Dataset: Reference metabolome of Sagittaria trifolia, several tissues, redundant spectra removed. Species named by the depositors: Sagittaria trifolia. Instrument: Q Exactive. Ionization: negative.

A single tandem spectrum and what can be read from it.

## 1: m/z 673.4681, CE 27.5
- over 70%: 303.1965 [C19H27O3-]
- 30 to 70%: 83.0502 [C5H7O-]
- up to 10%: 304.2003	259.2064 [C18H27O-]	78.9591
Tentative composition C40H65O8-. Estimated probability 0.51.
